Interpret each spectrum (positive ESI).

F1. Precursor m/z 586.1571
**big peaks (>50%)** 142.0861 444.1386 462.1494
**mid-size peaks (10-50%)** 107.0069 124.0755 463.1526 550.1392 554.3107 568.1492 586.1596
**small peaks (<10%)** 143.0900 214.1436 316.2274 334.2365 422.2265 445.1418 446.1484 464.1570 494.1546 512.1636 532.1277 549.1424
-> Losses from the precursor: H2O to 568.1492. By mass alone: 142.0861 C7H12NO2+, 124.0755 C7H10NO+. Retention 10.0 min.

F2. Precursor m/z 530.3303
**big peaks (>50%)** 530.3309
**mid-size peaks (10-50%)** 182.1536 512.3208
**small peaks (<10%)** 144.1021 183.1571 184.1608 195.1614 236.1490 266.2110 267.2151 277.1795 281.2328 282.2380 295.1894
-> Losses from the precursor: H2O to 512.3208. By mass alone: 144.1021 C7H14NO2+. Retention 10.3 min.

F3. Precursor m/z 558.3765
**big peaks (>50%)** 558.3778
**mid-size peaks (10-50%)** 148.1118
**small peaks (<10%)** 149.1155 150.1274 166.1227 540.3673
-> By mass alone: 150.1274 C10H16N+, 148.1118 C10H14N+. Retention 9.6 min.

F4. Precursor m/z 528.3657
**big peaks (>50%)** 182.1534 [C11H20NO+]
**mid-size peaks (10-50%)** 528.3626 [C32H50NO5+ precursor]
-> Tentative composition C32H50NO5+. Estimated probability 0.71. Retention 9.3 min.

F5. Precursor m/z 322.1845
**big peaks (>50%)** 157.0492 [C7H9O4+] 252.1952 254.2109
**mid-size peaks (10-50%)** 69.0695 [C5H9+] 101.0592 [C5H9O2+] 118.0859 130.0859 184.1324 [C10H18NO2+] 186.1482 [C10H20NO2+] 198.1479 [C11H20NO2+] 203.0919 [C9H15O5+] 209.1644 262.1459 276.1630 304.1595 304.1939
**small peaks (<10%)** 116.0705 258.1555 290.1015 290.1415 290.2484 305.1395
-> Composition C14H28NO7+; not identified further. This scan alone may not settle the call. Estimated probability 0.94. Retention 9.8 min.

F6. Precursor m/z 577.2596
**big peaks (>50%)** 577.2615 [C28H42NaO11+ precursor]
**mid-size peaks (10-50%)** 182.1173 277.1042 [C13H18NaO5+] 345.1668 [C18H26NaO5+] 473.2491 [C25H38NaO7+] 517.2396 [C26H38NaO9+ (C2H4O2 lost)]
**small peaks (<10%)** 104.1071 122.0962 123.0993 133.0852 [C6H13O3+] 135.0805 [C9H11O+] 147.0800 [C10H11O+] 183.1208 184.0732 [C9H12O4+•] 195.0626 [C8H12NaO4+] 263.1256 [C13H20NaO4+] 323.1463 [C15H24NaO6+] 327.1566 [C18H24NaO4+] 405.1891 [C22H29O7+] 460.2763 533.2728 559.3750
-> Ion C28H42NaO11+, likely [M+Na]+ of C28H42O11; structure open. Estimated probability 0.89. Retention 10.1 min.

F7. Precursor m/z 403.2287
**big peaks (>50%)** 403.2294 [C18H36NaO8+ precursor]
**mid-size peaks (10-50%)** 331.2086 [C15H32NaO6+ (C3H4O2 lost)]
**small peaks (<10%)** 115.0863 301.1410 311.1632 339.1593 339.1964 357.1695 357.2070 359.1826 385.1630 385.2054
-> Ion C18H36NaO8+, likely [M+Na]+ of C18H36O8; structure open. This scan alone may not settle the call. Estimated probability 0.92. Retention 9.7 min.
Ranked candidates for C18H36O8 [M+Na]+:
CCC(C)COCCOCCOCCOCCOCCOCCC(=O)O 0.29
CCCCCOCCOCCOCCOCCOCCOCCC(=O)O 0.20
CC(O)COC(C)COC(C)COC(C)COC(C)COCCC(=O)O 0.03
other 0.48

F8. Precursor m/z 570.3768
**big peaks (>50%)** 570.3782 [C34H52NO6+ precursor]
**mid-size peaks (10-50%)** 470.3256 [C29H44NO4+] 552.3680 [C34H50NO5+ (H2O lost)]
**small peaks (<10%)** 93.0702 95.0859 [C7H11+] 104.1073 107.0860 [C8H11+] 110.0960 [C7H12N+] 111.0804 [C7H11O+] 119.0855 [C9H11+] 128.0698 [C6H10NO2+] 128.1067 [C7H14NO+] 133.1009 [C10H13+] 136.1126 145.1011 [C11H13+] 159.1168 [C12H15+] 173.1322 [C13H17+] 184.0722 219.1391 452.3161 [C29H42NO3+] 508.3797 534.3643
-> Tentative composition C34H52NO6+. Estimated probability 0.79. Retention 10.4 min.

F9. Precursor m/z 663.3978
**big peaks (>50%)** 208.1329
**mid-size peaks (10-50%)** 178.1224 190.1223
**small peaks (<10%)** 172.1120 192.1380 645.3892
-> Tentative formulas, best first: C39H55N2O7+ 0.58. Top candidate: [M+H]+ of C39H54N2O7. Assuming C39H55N2O7+: fragment formulas: 645.3892 C39H53N2O6+, 208.1329 C12H18NO2+, 192.1380 C12H18NO+, 190.1223 C12H16NO+, 178.1224 C11H16NO+. Retention 10.2 min.

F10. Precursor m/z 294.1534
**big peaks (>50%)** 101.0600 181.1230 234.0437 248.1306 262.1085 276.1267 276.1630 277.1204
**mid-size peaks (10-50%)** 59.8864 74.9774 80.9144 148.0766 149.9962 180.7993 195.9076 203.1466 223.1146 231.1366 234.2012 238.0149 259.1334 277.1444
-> Tentative composition C12H24NO7+. This scan alone may not settle the call. Retention 9.8 min.

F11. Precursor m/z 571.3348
**big peaks (>50%)** 527.3468 [C31H47N2O5+ (CO2 lost)]
**mid-size peaks (10-50%)** 318.2420 [C20H32NO2+] 450.2993 [C29H40NO3+] 509.3358 [C31H45N2O4+ (CH2O3 lost)]
**small peaks (<10%)** 96.0806 150.0910 [C9H12NO+] 150.1273 168.1019 178.1223 [C11H16NO+] 196.1330 [C11H18NO2+] 250.1799 [C15H24NO2+] 300.2314 [C20H30NO+] 432.2904 468.3098 [C29H42NO4+] 485.3362 [C29H45N2O4+ (C3H2O3 lost)] 571.3416 [C32H47N2O7+ precursor]
-> Ion C32H47N2O7+, likely [M+H]+ of C32H46N2O7; structure open. Estimated probability 0.88. Retention 9.3 min.

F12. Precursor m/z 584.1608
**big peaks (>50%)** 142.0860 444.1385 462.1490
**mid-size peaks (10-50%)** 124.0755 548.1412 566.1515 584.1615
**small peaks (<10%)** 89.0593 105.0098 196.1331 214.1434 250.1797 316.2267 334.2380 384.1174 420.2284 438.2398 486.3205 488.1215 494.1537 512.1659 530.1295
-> Losses from the precursor: H2O to 566.1515, 2 H2O to 548.1412. By mass alone: 142.0860 C7H12NO2+, 124.0755 C7H10NO+. Retention 9.9 min.

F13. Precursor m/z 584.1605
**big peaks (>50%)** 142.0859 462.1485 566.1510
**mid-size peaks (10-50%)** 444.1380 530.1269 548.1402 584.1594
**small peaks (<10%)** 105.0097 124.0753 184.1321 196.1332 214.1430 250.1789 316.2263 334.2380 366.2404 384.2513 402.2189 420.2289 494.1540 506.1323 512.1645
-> Losses from the precursor: H2O to 566.1510, 2 H2O to 548.1402. By mass alone: 142.0859 C7H12NO2+, 124.0753 C7H10NO+. Retention 9.4 min.

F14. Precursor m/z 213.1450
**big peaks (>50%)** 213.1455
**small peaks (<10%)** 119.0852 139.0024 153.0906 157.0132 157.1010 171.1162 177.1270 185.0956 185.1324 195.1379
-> Tentative composition C10H22NaO3+. Another ion of the same compound would help confirm this. Retention 10.1 min.

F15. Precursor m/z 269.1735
**big peaks (>50%)** 251.1635 [C15H23O3+ (H2O lost)]
**mid-size peaks (10-50%)** 107.0827 125.0933 151.1092 153.0884 167.1065 [C10H15O2+] 193.1221 [C12H17O2+ (C3H8O2 lost)] 209.1520 211.1320 [C12H19O3+ (C3H6O lost)] 233.1530 [C15H21O2+ (2 H2O lost)] 269.1747 [C15H25O4+ precursor]
**small peaks (<10%)** 97.0621 125.0571 149.0935 191.1422 [C13H19O+ (C2H6O3 lost)] 195.0998 209.1153 223.1312 227.1057 237.1114 239.1642 [C14H23O3+ (CH2O lost)] 241.1205
-> Ion C15H25O4+, likely [M+H]+ of C15H24O4; structure open. Estimated probability 0.70. Retention 10.3 min.
Ranked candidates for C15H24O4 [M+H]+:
CC1CCC2C(C)COC3OC4(C)CCC1C32OO4 0.29
Deoxydihydro-artemisinin, CC1CCC2C(C)C(O)OC3OC4(C)CCC1C32O4 0.17
other 0.54

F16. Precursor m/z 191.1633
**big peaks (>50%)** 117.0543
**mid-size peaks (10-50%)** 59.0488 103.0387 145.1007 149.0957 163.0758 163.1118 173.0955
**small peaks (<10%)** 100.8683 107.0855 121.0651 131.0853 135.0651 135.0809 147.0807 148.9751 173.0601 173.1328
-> Tentative composition C10H23O3+. This spectrum alone may not be enough to confirm it. Retention 9.6 min.

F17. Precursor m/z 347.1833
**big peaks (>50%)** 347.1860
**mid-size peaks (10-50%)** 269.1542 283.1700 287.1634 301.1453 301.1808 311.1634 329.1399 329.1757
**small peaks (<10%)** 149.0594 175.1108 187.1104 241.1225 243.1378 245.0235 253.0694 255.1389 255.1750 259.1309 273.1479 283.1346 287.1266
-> Ion C20H27O5+, likely [M+H]+ of C20H26O5; structure open. Retention 9.7 min.

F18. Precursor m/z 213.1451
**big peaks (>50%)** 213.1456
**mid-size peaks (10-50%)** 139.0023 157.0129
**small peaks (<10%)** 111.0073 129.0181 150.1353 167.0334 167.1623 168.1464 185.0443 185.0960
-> Unknown. Retention 9.6 min.

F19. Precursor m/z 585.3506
**big peaks (>50%)** 585.3521 [C33H49N2O7+ precursor]
**mid-size peaks (10-50%)** 178.1223 [C11H16NO+] 300.2316 [C20H30NO+] 318.2420 [C20H32NO2+] 450.2991 [C29H40NO3+] 467.3257 [C29H43N2O3+] 485.3362 [C29H45N2O4+] 535.3153 [C32H43N2O5+ (CH6O2 lost)] 553.3256 [C32H45N2O6+ (CH4O lost)] 567.3398 [C33H47N2O6+ (H2O lost)]
**small peaks (<10%)** 133.0644 [C9H9O+] 142.0863 [C7H12NO2+] 150.0908 [C9H12NO+] 150.1277 [C10H16N+] 168.1016 [C9H14NO2+] 196.1326 [C11H18NO2+] 232.1703 250.1797 [C15H24NO2+] 432.2881 [C29H38NO2+] 449.3146 [C29H41N2O2+] 468.3093 [C29H42NO4+] 509.3352 [C31H45N2O4+ (C2H4O3 lost)]
-> Tentative composition C33H49N2O7+. Estimated probability 0.55. Retention 10.2 min.

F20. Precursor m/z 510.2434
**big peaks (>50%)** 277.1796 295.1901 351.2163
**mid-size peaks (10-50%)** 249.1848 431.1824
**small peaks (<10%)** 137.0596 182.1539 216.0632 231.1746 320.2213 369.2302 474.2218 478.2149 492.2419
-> By mass alone: 137.0596 C8H9O2+. Tentative formulas, best first: C27H37NNaO7+ 0.17. Retention 10.3 min.

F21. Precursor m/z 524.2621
**big peaks (>50%)** 524.2639 [C30H38NO7+ precursor]
**mid-size peaks (10-50%)** 420.2532 [C27H34NO3+] 436.2479 [C27H34NO4+ (C3H4O3 lost)]
**small peaks (<10%)** 394.2373 [C25H32NO3+] 464.2429 [C28H34NO5+ (C2H4O2 lost)] 505.4135
-> Tentative composition C30H38NO7+. Estimated probability 0.69. Retention 10.4 min.

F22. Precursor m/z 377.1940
**big peaks (>50%)** 377.1946 [C21H29O6+ precursor]
**mid-size peaks (10-50%)** 249.0756 [C13H13O5+] 303.1591 [C18H23O4+ (C3H6O2 lost)] 313.1436 [C19H21O4+ (C2H8O2 lost)] 313.1803 331.1588 331.1909 341.1748 [C21H25O4+ (2 H2O lost)] 345.1698 [C20H25O5+ (CH4O lost)] 359.1483 359.1860
**small peaks (<10%)** 161.0963 [C11H13O+] 243.1367 [C16H19O2+] 259.1324 [C16H19O3+] 285.1483 [C18H21O3+ (C3H8O3 lost)] 295.1329 [C19H19O3+ (C2H10O3 lost)] 299.1279 [C18H19O4+ (C3H10O2 lost)] 299.1630 [C19H23O3+ (C2H6O3 lost)] 317.1392 317.1761 341.1379 345.1327
-> Ion C21H29O6+, likely [M+H]+ of C21H28O6; structure open. Estimated probability 0.84. Retention 10.2 min.
Ranked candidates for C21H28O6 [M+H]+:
picrasin B, COC1=C(C)C2CC(=O)OC3CC4C(C)CC(O)C(=O)C4(C)C(C1=O)C32C 0.17
other 0.83

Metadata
Source given for the study: environmental samples
Mass spectrometer: LTQ Orbitrap Elite
Preparation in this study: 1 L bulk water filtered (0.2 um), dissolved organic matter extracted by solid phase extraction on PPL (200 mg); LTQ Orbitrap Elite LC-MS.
Extract: solid phase extraction, PPL 200 mg
Material: bulk seawater dissolved organic matter
Project: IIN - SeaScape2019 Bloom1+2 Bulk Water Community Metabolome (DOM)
